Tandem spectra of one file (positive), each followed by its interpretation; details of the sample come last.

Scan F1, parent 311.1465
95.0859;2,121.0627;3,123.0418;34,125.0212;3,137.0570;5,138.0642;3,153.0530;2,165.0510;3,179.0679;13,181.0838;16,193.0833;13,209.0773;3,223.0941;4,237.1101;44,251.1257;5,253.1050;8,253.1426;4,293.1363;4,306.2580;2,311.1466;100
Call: Likely formula C14H24O6 ([M+Na]+, ion C14H24NaO6+). (p = 0.85). RT 286 s.
Fragment ions: 95.0859 C7H11+ | 121.0627 C6H10NaO+ | 125.0212 C4H6NaO3+ | 153.0530 C6H10NaO3+ | 223.0941 C10H16NaO4+ | 251.1257 C12H20NaO4+ | 253.1050 C11H18NaO5+ | 293.1363 C14H22NaO5+ | 311.1466 C14H24NaO6+ (precursor)

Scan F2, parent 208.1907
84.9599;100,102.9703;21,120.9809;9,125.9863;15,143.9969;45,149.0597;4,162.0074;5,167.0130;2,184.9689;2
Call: Best ion formula, uncertain: C10H26NO3+. This spectrum alone may not be enough to confirm it. Some main peaks are unassigned, so the spectrum may be mixed. RT 294 s.

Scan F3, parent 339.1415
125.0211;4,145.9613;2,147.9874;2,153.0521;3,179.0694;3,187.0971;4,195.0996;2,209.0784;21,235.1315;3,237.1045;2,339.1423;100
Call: Likely formula C15H24O7 ([M+Na]+, ion C15H24NaO7+). (p = 0.87). RT 296 s.
Fragment ions: 125.0211 C4H6NaO3+ | 153.0521 C6H10NaO3+ | 187.0971 C9H15O4+ | 195.0996 C9H16NaO3+ | 209.0784 C9H14NaO4+ | 235.1315 C12H20NaO3+ | 339.1423 C15H24NaO7+ (precursor)

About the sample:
Mass spectrometer: Q Exactive
Run type: blank
Project: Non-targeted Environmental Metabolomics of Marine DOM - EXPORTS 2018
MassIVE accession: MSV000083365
